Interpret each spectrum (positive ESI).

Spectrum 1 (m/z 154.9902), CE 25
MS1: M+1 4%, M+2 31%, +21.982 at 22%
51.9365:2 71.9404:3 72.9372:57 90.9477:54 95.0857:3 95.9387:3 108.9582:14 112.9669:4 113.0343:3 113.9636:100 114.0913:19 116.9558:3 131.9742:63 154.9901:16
Reads as inorganic or metal-containing ion. Confidence 0.80. It comes off at 15.8 min.

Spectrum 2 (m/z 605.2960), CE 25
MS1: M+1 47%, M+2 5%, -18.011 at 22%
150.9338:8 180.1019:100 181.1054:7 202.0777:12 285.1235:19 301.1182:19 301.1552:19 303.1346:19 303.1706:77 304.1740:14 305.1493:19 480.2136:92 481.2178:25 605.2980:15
No confident match or formula. It comes off at 15.9 min.

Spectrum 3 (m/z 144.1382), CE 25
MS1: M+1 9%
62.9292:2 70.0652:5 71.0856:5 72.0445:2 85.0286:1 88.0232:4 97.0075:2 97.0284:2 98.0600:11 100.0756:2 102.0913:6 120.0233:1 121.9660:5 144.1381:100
C8H18NO+; most likely C8H17NO as [M+H]+. No structure assigned. It comes off at 15.7 min.

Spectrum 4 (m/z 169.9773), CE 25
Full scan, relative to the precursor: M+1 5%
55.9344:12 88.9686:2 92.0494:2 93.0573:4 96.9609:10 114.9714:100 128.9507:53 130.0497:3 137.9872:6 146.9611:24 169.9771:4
Reads as inorganic or metal-containing ion. Confidence 0.80. It comes off at 15.9 min.

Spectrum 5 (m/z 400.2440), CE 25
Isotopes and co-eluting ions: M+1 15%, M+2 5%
71.0855:9[C5H11+] 86.0964:60[C5H12N+] 111.0439:15[C6H7O2+] 116.0705:20[C5H10NO2+] 129.0546:17[C6H9O3+] 142.0862:18[C7H12NO2+] 147.0650:10[C6H11O4+] 199.1077:13[C9H15N2O3+] 202.0777:9 227.1754:46[C12H23N2O2+ (C7H11NO4 lost)] 255.1704:100[C13H23N2O3+ (C6H11NO3 lost)] 255.1954:13[C15H27O3+ (C4H7N3O3 lost)] 283.1653:15[C14H23N2O4+ (C5H11NO2 lost)] 400.2458:11[C19H34N3O6+ (precursor)]
Best ion formula, uncertain: C19H34N3O6+. Confidence 0.66. It comes off at 15.7 min.

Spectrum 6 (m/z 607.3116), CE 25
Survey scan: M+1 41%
180.1018:100[C10H14NO2+] 181.1055:14 182.0811:11[C9H12NO3+] 202.0777:11 287.1395:7[C16H19N2O3+] 301.1549:47[C17H21N2O3+] 303.1706:93[C17H23N2O3+] 304.1740:14 317.1498:8[C17H21N2O4+] 482.2292:22[C26H32N3O6+ (C7H11NO lost)] 483.2330:8 484.2452:50 485.2488:11 607.3137:24[C33H43N4O7+ (precursor)]
C33H43N4O7+; most likely C33H42N4O7 as [M+H]+. No structure assigned. Class: Tetrapyrroles and derivatives. Confidence 0.75. It comes off at 15.6 min.

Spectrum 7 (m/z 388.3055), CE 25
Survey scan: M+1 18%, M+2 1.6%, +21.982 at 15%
85.0285:42[C4H5O2+] 101.0597:6[C5H9O2+] 111.0441:12[C6H7O2+] 129.0546:24[C6H9O3+] 145.0495:7[C6H9O4+] 147.0651:22[C6H11O4+] 159.1169:4[C12H15+] 213.1637:4[C16H21+ (C5H21NO5 lost)] 259.1902:4[C14H27O4+ (C7H15NO lost)] 261.1486:5 335.2371:7 353.2474:19 371.2579:67 388.3055:100[C21H42NO5+ (precursor)]
Ion formula C21H42NO5+; adduct and structure open. This scan alone may not settle the call. Confidence 0.92. It comes off at 15.8 min.

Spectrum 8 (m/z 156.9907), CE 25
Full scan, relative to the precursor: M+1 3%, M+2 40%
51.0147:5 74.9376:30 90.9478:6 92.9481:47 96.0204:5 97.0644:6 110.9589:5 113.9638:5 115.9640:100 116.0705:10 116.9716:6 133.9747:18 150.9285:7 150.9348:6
Reads as inorganic or metal-containing ion. Confidence 0.80. It comes off at 15.9 min.

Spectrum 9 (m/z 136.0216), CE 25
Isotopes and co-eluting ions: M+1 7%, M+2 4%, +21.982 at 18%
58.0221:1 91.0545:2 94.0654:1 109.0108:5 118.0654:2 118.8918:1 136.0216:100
Best ion formula, uncertain: C7H6NS+. It comes off at 15.3 min.

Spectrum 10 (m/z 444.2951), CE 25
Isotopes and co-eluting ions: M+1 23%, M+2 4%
81.0700:6[C6H9+] 84.0443:19[C4H6NO+] 102.0549:12[C4H8NO2+] 130.0498:100[C5H8NO3+] 148.0603:82[C5H10NO4+] 149.0634:5 202.0777:9 261.2229:5 279.2319:29[C18H31O2+ (C5H11NO5 lost)] 280.2342:5 297.2431:11[C18H33O3+ (C5H9NO4 lost)] 403.0925:10 426.2835:6[C23H40NO6+ (H2O lost)] 444.2958:18[C23H42NO7+ (precursor)]
[M+H]+ of C23H41NO7; a weak lead is 2-(17-carboxyheptadecanoylamino)pentanedioic acid, O=C(O)CCCCCCCCCCCCCCCCC(=O)NC(CCC(=O)O)C(=O)O or something close to it. Class: Carboxylic acids and derivatives. Confidence 0.52. It comes off at 16.0 min.
Structure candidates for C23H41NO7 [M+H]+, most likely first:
2-(17-carboxyheptadecanoylamino)pentanedioic acid, O=C(O)CCCCCCCCCCCCCCCCC(=O)NC(CCC(=O)O)C(=O)O 0.17
O=C(O)CCC(NC(=O)CCCCCCCC1OC1CCCCCCCCO)C(=O)O (in silico) 0.05
CCCCCCC(O)CC1OC1CCCCCCCC(=O)NC(CCC(=O)O)C(=O)O (in silico) 0.04
other 0.74

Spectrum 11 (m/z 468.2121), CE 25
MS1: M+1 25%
255.2107:4[C19H27+] 271.2054:3[C19H27O+ (C6H3N3O5 lost)] 287.1389:9[C16H19N2O3+ (C9H11NO3 lost)] 299.1391:8[C17H19N2O3+ (C8H11NO3 lost)] 343.1287:6[C18H19N2O5+ (C7H11NO lost)] 379.2993:4 390.1808:4[C23H24N3O3+ (C2H6O3 lost)] 397.3097:7 408.1916:21[C23H26N3O4+ (C2H4O2 lost)] 409.1946:13 415.3200:4 429.2614:6 450.2012:4[C25H28N3O5+ (H2O lost)] 468.2112:100[C25H30N3O6+ (precursor)]
Best ion formula, uncertain: C25H30N3O6+. Confidence 0.55. It comes off at 16.1 min.

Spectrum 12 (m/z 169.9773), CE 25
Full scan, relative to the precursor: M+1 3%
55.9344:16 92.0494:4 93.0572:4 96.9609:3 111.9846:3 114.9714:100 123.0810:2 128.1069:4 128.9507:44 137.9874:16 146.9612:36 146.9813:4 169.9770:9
Reads as inorganic or metal-containing ion. Confidence 0.80. It comes off at 15.3 min.

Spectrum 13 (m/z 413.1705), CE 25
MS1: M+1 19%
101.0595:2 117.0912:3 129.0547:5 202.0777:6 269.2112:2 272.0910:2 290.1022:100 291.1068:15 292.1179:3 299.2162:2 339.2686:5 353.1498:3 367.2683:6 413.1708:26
Tentative formulas, best first: C22H25N2O6+ 0.70. If right, neutral C22H24N2O6, [M+H]+. Assuming C22H25N2O6+: fragment formulas: 290.1022 C15H16NO5+, 129.0547 C6H9O3+. It comes off at 15.4 min.

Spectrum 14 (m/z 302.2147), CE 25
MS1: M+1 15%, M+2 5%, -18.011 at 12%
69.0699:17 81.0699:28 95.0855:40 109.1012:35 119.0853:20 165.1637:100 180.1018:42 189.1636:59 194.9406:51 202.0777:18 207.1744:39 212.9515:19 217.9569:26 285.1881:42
Precursor loses NH3 to 285.1881. Small ions: 165.1637 C12H21+, 109.1012 C8H13+, 95.0855 C7H11+, 81.0699 C6H9+, 69.0699 C5H9+. It comes off at 15.4 min.

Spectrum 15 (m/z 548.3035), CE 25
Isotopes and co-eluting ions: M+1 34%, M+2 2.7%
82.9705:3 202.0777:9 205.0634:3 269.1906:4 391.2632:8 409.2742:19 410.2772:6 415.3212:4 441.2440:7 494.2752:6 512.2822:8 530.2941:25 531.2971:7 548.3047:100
Precursor loses H2O to 530.2941, 2 H2O to 512.2822. It comes off at 15.8 min.

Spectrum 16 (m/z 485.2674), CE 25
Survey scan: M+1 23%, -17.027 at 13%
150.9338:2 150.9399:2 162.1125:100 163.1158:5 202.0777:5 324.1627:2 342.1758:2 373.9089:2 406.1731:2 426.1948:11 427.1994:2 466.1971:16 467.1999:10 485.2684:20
Precursor loses C3H9N to 426.1948. Small ions: 162.1125 C7H16NO3+. It comes off at 16.0 min.

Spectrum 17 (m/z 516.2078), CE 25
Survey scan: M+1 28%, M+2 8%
122.0269:100[C3H8NO2S+] 159.1168:15[C12H15+] 255.2109:19[C19H27+] 279.2108:28[C21H27+] 281.2266:90[C21H29+] 297.2216:37[C21H29O+] 379.1947:30[C21H31O4S+ (C3H7NO3S lost)] 395.1888:45[C21H31O5S+ (C3H7NO2S lost)] 396.1920:19 402.2468:15 499.1826:40[C24H35O7S2+ (NH3 lost)] 500.2142:42 501.1958:21 516.2094:74[C24H38NO7S2+ (precursor)]
Best ion formula, uncertain: C24H38NO7S2+. This scan alone may not settle the call. Confidence 0.69. It comes off at 15.6 min.

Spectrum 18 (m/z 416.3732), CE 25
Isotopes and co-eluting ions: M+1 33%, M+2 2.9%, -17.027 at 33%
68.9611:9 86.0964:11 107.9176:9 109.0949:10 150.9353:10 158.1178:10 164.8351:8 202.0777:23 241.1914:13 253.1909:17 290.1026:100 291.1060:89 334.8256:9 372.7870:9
Best ion formula, uncertain: C24H50NO4+. This scan alone may not settle the call. Some main peaks are unassigned, so the spectrum may be mixed. It comes off at 15.5 min.

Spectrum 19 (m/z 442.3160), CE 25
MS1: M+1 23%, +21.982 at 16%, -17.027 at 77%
124.1342:3 148.0600:4 172.2169:3 202.0777:8 211.1483:4 335.2362:17 336.2399:4 353.2474:95[C24H33O2+ (H11NO4 lost)] 354.2508:17 371.2578:100[C24H35O3+ (H9NO3 lost)] 372.2610:22 389.2684:29[C24H37O4+ (2 H2O + NH3 lost)] 390.2709:5 407.2794:12[C24H39O5+ (H2O + NH3 lost)]
Likely CC(CCC(=O)O)C1CCC2C3C(O)C(O)C4CC(O)CCC4(C)C3CC(O)C12C or a close isomer (C24H40O6, [M+NH4]+). Class: Steroids and steroid derivatives. Confidence 0.77. It comes off at 15.5 min.
Structure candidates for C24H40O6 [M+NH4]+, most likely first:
CC(CCC(=O)O)C1CCC2C3C(O)C(O)C4CC(O)CCC4(C)C3CC(O)C12C 0.34
CC(CCC(=O)O)C1CCC2C3C(O)CC4(O)CC(O)CCC4(C)C3CC(O)C12C 0.04
2b-Hydroxycholate, CC(CCC(=O)O)C1CCC2C3C(O)CC4CC(O)C(O)CC4(C)C3CC(O)C12C 0.03
other 0.59

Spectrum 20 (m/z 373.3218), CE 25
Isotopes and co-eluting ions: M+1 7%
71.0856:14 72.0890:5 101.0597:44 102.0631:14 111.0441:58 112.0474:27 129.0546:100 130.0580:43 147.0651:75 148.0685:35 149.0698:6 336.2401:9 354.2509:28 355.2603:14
Best ion formula, uncertain: C22H43O4+. What was isolated is the M+2 isotope of that ion. Confidence 0.57. It comes off at 15.5 min.

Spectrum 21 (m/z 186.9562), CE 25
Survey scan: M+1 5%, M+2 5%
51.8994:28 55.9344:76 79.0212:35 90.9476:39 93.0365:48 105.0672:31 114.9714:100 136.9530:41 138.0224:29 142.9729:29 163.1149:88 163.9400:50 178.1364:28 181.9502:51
Reads as inorganic or metal-containing ion. Confidence 0.65. It comes off at 15.8 min.

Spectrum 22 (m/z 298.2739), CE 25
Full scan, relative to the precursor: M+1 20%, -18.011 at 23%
67.0544:3 69.0701:3 81.0700:4 83.0856:3 95.0856:5[C7H11+] 107.0856:3 109.1013:3 202.0777:3 250.2531:9[C17H32N+ (CH4O2 lost)] 262.2534:7[C18H32N+ (2 H2O lost)] 280.2635:100[C18H34NO+ (H2O lost)] 281.2668:14
Tentatively the lipid SPB 18:2;O2 (C18H35NO2, [M+H]+). Confidence 0.63. It comes off at 15.9 min.

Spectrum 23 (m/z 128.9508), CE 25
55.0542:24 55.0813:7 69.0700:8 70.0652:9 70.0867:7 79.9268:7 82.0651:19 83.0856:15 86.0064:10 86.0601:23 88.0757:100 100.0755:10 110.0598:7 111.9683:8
Unassigned. The spectrum may be mixed. It comes off at 15.9 min.

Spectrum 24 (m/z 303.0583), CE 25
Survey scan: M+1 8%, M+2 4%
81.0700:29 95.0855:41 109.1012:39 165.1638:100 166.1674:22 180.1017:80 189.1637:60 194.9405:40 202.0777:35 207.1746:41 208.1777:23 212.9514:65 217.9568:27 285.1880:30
Reads as inorganic or metal-containing ion. This scan alone may not settle the call. Confidence 0.78. It comes off at 15.4 min.

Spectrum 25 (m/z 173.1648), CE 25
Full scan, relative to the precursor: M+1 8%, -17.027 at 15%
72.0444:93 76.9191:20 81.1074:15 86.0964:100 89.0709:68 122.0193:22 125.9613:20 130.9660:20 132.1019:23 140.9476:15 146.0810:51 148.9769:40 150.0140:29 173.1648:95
C9H21N2O+; most likely C9H20N2O as [M+H]+. No structure assigned. It comes off at 15.9 min.

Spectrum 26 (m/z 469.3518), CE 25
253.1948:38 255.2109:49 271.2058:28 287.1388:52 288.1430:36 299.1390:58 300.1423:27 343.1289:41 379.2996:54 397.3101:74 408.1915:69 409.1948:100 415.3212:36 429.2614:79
Best ion formula, uncertain: C27H49O6+. The spectrum may be mixed. It comes off at 16.0 min.

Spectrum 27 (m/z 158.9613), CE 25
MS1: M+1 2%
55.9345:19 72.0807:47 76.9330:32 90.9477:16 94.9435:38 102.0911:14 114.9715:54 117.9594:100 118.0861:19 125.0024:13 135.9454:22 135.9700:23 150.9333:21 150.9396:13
Reads as inorganic or metal-containing ion. Confidence 0.80. It comes off at 15.8 min.

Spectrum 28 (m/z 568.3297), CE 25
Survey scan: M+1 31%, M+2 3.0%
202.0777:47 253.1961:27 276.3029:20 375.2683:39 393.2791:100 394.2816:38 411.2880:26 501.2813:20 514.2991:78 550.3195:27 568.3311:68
Precursor loses H2O to 550.3195, 3 H2O to 514.2991. It comes off at 15.7 min.

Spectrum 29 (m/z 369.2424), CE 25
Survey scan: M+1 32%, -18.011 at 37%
81.8930:19 85.0284:46[C4H5O2+] 91.9492:23 129.0544:22[C6H9O3+] 147.0650:19 150.9341:25 173.0963:34[C12H13O+ (C12H20O2 lost)] 187.1115:24[C13H15O+ (C11H18O2 lost)] 190.9677:18 202.0777:49 333.2219:82[C24H29O+ (2 H2O lost)] 334.2247:23 351.2325:100[C24H31O2+ (H2O lost)] 369.2428:73[C24H33O3+ (precursor)]
Best ion formula, uncertain: C24H33O3+. Confidence 0.76. It comes off at 15.3 min.
Structure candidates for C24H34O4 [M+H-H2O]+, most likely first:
12alpha-hydroxy-3-oxochola-4,6-dien-24-oate, CC(CCC(=O)O)C1CCC2C3C=CC4=CC(=O)CCC4(C)C3CC(O)C12C 0.10
other 0.90

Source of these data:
Species: Homo sapiens
Mass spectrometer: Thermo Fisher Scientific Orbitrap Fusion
Clinical group: maternal vitamin D deficient (25-D <20 ng/mL)
Material: infant stool
Extract: methanol
Run details: chromatography: Reversed phase; Phenomenex Luna C18 (100 mm x 1 mm, 3-micron, 100 angstrom Pore); sample source: Infant Stool MS Ionization; vitamin d status: Low
Title: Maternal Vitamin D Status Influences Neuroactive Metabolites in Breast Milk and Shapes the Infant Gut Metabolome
